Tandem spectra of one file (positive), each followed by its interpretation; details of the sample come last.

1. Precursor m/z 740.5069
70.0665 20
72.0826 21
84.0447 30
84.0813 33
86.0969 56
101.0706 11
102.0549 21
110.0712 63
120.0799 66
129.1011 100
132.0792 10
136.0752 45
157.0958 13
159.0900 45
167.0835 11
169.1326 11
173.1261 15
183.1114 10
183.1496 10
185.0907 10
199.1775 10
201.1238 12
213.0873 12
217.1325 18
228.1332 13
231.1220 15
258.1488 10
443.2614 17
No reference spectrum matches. No formula scored well. By mass alone: 136.0752 C8H10NO+, 120.0799 C8H10N+, 110.0712 C5H8N3+, 102.0549 C4H8NO2+, 84.0447 C4H6NO+. It comes off at 283 s.

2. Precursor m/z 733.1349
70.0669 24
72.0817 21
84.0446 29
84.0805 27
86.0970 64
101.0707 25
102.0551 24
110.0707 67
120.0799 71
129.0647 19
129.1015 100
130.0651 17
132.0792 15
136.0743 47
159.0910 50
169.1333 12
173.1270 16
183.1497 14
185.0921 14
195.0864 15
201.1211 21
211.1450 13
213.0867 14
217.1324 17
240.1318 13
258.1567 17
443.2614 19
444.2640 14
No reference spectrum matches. No formula scored well. By mass alone: 159.0910 C10H11N2+, 129.1015 C6H13N2O+, 120.0799 C8H10N+, 110.0707 C5H8N3+, 84.0446 C4H6NO+. It comes off at 284 s.

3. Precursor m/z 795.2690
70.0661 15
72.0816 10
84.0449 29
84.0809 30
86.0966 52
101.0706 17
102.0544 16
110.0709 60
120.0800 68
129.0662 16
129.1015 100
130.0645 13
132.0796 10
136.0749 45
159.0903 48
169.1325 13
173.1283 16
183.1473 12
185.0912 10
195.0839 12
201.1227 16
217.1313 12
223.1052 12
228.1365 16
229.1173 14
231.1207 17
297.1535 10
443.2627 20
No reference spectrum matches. No formula scored well. By mass alone: 136.0749 C8H10NO+, 129.1015 C6H13N2O+, 120.0800 C8H10N+, 110.0709 C5H8N3+, 86.0966 C5H12N+. It comes off at 284 s.

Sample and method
MS platform: maXis
Sample metadata: run type: blank
Data set: Rat Pelvic Floor Muscles Test Dataset Upload 2
Accession: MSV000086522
